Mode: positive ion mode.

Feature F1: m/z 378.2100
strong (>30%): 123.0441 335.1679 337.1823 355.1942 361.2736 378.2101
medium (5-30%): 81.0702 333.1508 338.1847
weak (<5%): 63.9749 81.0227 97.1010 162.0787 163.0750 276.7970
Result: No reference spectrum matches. Formula: undetermined. Fragments with one fitting formula: 123.0441 C7H7O2+, 81.0702 C6H9+. tR 6.8 min.

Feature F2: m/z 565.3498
strong (>30%): 145.0861 [C7H13O3+]
medium (5-30%): 55.9016 59.0496 [C3H7O+] 71.0495 [C4H7O+] 74.9408 81.0699 [C6H9+] 104.9533 134.0651 155.0109 [C3H8O5P+] 264.2488 281.0787 [C10H18O7P+] 295.8884 440.0972
Result: Ion formula probably C28H54O9P+. tR 7.9 min.

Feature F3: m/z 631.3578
strong (>30%): 120.9658 145.0860 [C7H13O3+] 265.0453 [C7H15NaO7P+] 487.2790 [C23H45NaO7P+] 631.3578 [C30H57NaO10P+ precursor]
medium (5-30%): 55.0551 [C4H7+] 59.0495 [C3H7O+] 115.9555 117.0912 [C6H13O2+] 127.0174 156.1987 176.9921 [C3H7NaO5P+] 185.0789 [C7H14NaO4+] 195.0032 [C3H9NaO6P+] 247.0344 [C7H13NaO6P+] 320.8824 367.3205 [C23H43O3+] 406.7311 469.2671 484.8532
Result: Ion formula probably C30H57NaO10P+. tR 8.7 min.

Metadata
Sample origin: Mus musculus
MS platform: Q Exactive
Material: caecum
Method: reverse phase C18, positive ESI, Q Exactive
Extract: methanol-water (1:1)
Dataset: ABX 3D Mouse Plates 1-16
